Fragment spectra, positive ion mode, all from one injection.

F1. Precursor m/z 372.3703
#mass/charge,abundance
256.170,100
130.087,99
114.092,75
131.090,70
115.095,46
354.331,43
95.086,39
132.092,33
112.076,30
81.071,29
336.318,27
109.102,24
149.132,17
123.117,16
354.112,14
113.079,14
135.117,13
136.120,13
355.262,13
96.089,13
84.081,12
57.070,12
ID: Small ions: 135.117 C10H15+, 130.087 C6H12NO2+, 123.117 C9H15+, 114.092 C6H12NO+, 112.076 C6H10NO+, 109.102 C8H13+, 95.086 C7H11+, 84.081 C5H10N+, 81.071 C6H9+, 57.070 C4H9+. Elutes at 12.9 min.

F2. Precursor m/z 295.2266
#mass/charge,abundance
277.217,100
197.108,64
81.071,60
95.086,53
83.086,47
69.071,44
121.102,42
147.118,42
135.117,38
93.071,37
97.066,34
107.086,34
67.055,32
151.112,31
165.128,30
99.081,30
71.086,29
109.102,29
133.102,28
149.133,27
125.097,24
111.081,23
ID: Losses from the precursor: H2O to 277.217. Small ions: 165.128 C11H17O+, 151.112 C10H15O+, 149.133 C11H17+, 147.118 C11H15+, 135.117 C10H15+, 133.102 C10H13+, 125.097 C8H13O+, 121.102 C9H13+, 111.081 C7H11O+, 109.102 C8H13+, 107.086 C8H11+, 99.081 C6H11O+, 97.066 C6H9O+, 95.086 C7H11+, 93.071 C7H9+, 83.086 C6H11+, 81.071 C6H9+, 71.086 C5H11+, 69.071 C5H9+. Elutes at 13.0 min.

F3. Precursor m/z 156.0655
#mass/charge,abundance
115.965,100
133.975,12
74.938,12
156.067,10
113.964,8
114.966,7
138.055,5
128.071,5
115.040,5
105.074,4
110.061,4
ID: Best ion formula, uncertain: C7H10NO3+. The call may need more than this one scan. Some main peaks are unassigned, so the spectrum may be mixed. Elutes at 13.0 min.

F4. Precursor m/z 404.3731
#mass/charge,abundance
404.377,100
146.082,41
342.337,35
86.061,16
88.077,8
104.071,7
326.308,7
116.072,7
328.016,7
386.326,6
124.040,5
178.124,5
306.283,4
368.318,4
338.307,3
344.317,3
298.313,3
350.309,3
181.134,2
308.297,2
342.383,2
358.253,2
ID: Formula candidates: C23H50NO4+ (66% of fragment height). Under C23H50NO4+: fragments: 344.317 C20H42NO3+, 342.337 C21H44NO2+, 338.307 C21H40NO2+, 326.308 C20H40NO2+, 308.297 C20H38NO+. Elutes at 13.0 min.

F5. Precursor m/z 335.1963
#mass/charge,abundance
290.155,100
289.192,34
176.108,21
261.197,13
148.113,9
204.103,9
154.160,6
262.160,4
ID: Best ion formula, uncertain: C18H27N2O4+. Elutes at 13.0 min.

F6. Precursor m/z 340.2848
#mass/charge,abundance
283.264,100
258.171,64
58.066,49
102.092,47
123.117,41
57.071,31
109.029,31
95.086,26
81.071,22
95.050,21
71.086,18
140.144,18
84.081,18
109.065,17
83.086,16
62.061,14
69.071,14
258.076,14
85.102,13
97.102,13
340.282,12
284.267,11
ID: Best ion formula, uncertain: C20H38NO3+. Elutes at 13.0 min.
Peak assignments: m/z 283.264 C18H35O2+; m/z 140.144 C9H18N+; m/z 123.117 C9H15+; m/z 109.065 C7H9O+; m/z 109.029 C6H5O2+; m/z 102.092 C5H12NO+; m/z 97.102 C7H13+; m/z 95.086 C7H11+; m/z 95.050 C6H7O+; m/z 85.102 C6H13+; m/z 84.081 C5H10N+; m/z 83.086 C6H11+; m/z 81.071 C6H9+; m/z 71.086 C5H11+; m/z 69.071 C5H9+; m/z 62.061 C2H8NO+; m/z 58.066 C3H8N+; m/z 57.071 C4H9+
Ranked candidates for C20H37NO3 [M+H]+: (2,2,6,6-tetramethylpiperidin-4-yl) 10-oxoundecanoate, CC(=O)CCCCCCCCC(=O)OC1CC(C)(C)NC(C)(C)C1: 10%; CCCCCCCCCC(=O)C(=O)OC1CC(C)(C)NC(C)(C)C1 (in silico): 4%; something else: 86%

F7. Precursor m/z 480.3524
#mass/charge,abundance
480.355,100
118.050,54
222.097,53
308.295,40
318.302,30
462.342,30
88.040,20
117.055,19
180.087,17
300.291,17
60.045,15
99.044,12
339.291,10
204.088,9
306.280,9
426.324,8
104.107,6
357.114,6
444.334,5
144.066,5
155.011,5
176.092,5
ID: Best ion formula, uncertain: C24H50NO8+. Elutes at 13.0 min.
Peak assignments: m/z 480.355 precursor; m/z 444.334 C24H46NO6+; m/z 426.324 C24H44NO5+; m/z 339.291 C21H39O3+; m/z 318.302 C18H40NO3+; m/z 300.291 C18H38NO2+; m/z 222.097 C8H16NO6+; m/z 204.088 C8H14NO5+; m/z 180.087 C6H14NO5+; m/z 176.092 C7H14NO4+; m/z 144.066 C6H10NO3+; m/z 118.050 C4H8NO3+; m/z 117.055 C5H9O3+; m/z 104.107 C5H14NO+; m/z 99.044 C5H7O2+; m/z 88.040 C3H6NO2+; m/z 60.045 C2H6NO+

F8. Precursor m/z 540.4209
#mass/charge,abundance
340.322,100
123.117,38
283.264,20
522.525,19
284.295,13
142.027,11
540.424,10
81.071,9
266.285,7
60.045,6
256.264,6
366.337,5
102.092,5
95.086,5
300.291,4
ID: Small ions: 123.117 C9H15+, 81.071 C6H9+, 60.045 C2H6NO+. Elutes at 12.9 min.

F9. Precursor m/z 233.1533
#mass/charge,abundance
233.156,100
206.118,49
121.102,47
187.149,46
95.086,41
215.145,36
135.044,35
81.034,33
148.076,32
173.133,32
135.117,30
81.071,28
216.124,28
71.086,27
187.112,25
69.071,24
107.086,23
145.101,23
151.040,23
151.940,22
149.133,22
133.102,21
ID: Ion formula C15H21O2+; adduct and structure open. Elutes at 12.9 min.
Peak assignments: m/z 233.156 precursor; m/z 215.145 C15H19O+; m/z 187.149 C14H19+; m/z 187.112 C13H15O+; m/z 173.133 C13H17+; m/z 149.133 C11H17+; m/z 145.101 C11H13+; m/z 135.117 C10H15+; m/z 135.044 C8H7O2+; m/z 133.102 C10H13+; m/z 121.102 C9H13+; m/z 107.086 C8H11+; m/z 95.086 C7H11+; m/z 81.071 C6H9+; m/z 81.034 C5H5O+; m/z 71.086 C5H11+; m/z 69.071 C5H9+

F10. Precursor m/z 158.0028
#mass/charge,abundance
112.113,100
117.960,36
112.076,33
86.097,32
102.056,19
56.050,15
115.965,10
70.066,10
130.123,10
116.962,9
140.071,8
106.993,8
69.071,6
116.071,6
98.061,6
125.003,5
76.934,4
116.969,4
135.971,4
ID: Unassigned. Elutes at 12.9 min.

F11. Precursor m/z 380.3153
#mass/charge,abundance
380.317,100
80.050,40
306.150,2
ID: Best ion formula, uncertain: C23H42NO3+. Elutes at 12.9 min.
Peak assignments: m/z 380.317 precursor; m/z 80.050 C5H6N+

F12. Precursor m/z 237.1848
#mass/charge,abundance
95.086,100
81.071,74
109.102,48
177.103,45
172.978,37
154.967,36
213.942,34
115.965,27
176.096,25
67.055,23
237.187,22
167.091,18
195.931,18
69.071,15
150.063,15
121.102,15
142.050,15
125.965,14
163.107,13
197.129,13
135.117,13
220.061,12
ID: Ion formula C15H25O2+; adduct and structure open. Elutes at 13.0 min.

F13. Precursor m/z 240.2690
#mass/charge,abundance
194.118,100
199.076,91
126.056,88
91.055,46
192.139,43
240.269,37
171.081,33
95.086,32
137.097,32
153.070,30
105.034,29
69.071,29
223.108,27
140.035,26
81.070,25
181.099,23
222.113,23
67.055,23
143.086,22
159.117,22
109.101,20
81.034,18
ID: Small ions: 69.071 C5H9+. Elutes at 12.9 min.

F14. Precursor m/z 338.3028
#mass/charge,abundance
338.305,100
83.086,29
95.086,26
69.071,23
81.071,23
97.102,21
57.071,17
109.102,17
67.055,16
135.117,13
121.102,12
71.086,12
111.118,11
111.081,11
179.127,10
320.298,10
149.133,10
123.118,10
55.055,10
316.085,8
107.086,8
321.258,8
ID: Small ions: 135.117 C10H15+, 123.118 C9H15+, 121.102 C9H13+, 111.118 C8H15+, 111.081 C7H11O+, 109.102 C8H13+, 107.086 C8H11+, 97.102 C7H13+, 95.086 C7H11+, 83.086 C6H11+, 81.071 C6H9+, 71.086 C5H11+, 69.071 C5H9+, 67.055 C5H7+, 57.071 C4H9+, 55.055 C4H7+. Elutes at 12.9 min.

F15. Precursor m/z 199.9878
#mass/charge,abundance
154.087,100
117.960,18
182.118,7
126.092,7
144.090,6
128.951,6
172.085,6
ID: Unknown. Elutes at 12.9 min.

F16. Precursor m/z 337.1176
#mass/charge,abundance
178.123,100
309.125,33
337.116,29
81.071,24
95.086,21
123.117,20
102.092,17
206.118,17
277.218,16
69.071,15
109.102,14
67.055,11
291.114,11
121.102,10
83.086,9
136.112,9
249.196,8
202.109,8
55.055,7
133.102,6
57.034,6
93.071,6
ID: Formula candidates: C19H17N2O4+ (67% of fragment height); C11H21N4O6S+ (70% of fragment height). The first would be C19H16N2O4 as [M+H]+. Under C19H17N2O4+: fragments: 309.125 C18H17N2O3+, 291.114 C18H15N2O2+, 95.086 C7H11+, 93.071 C7H9+, 81.071 C6H9+, 69.071 C5H9+, 67.055 C5H7+, 57.034 C3H5O+, 55.055 C4H7+. Losses from the precursor: CO to 309.125, CH2O2 to 291.114. Elutes at 12.9 min.

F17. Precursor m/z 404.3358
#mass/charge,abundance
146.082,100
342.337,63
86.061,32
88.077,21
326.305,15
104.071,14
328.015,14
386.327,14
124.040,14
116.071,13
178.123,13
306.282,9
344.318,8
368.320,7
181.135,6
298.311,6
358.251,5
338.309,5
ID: Formula candidates: C22H46NO5+ (61% of fragment height). Under C22H46NO5+: assigned ions: 344.318 C20H42NO3+, 342.337 C21H44NO2+, 298.311 C19H40NO+, 178.123 C11H16NO+, 146.082 C6H12NO3+, 124.040 C6H6NO2+, 116.071 C5H10NO2+, 104.071 C4H10NO2+, 88.077 C4H10NO+, 86.061 C4H8NO+. Losses from the precursor: H2O to 386.327. Elutes at 13.0 min.

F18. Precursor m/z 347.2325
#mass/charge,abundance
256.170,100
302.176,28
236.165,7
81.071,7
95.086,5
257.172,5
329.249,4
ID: Formula candidates: C20H31N2O3+ (58% of fragment height). The first would be C20H30N2O3 as [M+H]+. Under C20H31N2O3+: fragment formulas: 302.176 C18H24NO3+, 256.170 C17H22NO+, 236.165 C14H22NO2+, 95.086 C7H11+, 81.071 C6H9+. Losses from the precursor: C2H7N to 302.176, C3H9NO2 to 256.170. Elutes at 13.0 min.

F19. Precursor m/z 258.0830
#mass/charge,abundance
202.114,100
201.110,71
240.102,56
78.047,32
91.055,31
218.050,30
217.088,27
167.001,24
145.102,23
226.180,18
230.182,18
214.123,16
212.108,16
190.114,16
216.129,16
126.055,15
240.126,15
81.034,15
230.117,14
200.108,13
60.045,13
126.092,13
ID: No confident match or formula. Elutes at 13.0 min.

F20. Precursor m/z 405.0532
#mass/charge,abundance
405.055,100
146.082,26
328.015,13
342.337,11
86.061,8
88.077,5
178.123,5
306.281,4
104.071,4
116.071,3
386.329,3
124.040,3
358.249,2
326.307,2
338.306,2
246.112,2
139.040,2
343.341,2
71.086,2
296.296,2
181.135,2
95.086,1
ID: Small ions: 146.082 C6H12NO3+, 139.040 C7H7O3+, 124.040 C6H6NO2+, 116.071 C5H10NO2+, 104.071 C4H10NO2+, 95.086 C7H11+, 86.061 C4H8NO+. Elutes at 13.0 min.

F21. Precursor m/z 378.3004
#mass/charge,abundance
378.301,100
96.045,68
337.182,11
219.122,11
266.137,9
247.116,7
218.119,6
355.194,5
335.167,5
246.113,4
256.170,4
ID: Formula candidates: C23H40NO3+ (40% of fragment height). Small ions: 96.045 C5H6NO+. Elutes at 13.0 min.

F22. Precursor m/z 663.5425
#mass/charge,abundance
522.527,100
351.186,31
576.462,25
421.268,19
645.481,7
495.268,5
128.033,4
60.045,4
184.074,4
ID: Likely the lipid PE-Cer 34:0;O2 (C36H75N2O6P, [M+H]+). Elutes at 13.0 min.
Peak assignments: m/z 522.527 C34H68NO2+; m/z 184.074 C5H15NO4P+; m/z 60.045 C2H6NO+

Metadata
Source given for the study: cereal vinegar sediment (food)
Mass spectrometer: Q Exactive HF-X
Method: positive mode, HSS T3, Q Exactive HF-X
Extract: 80% methanol
Material: cereal vinegar sediment
Study: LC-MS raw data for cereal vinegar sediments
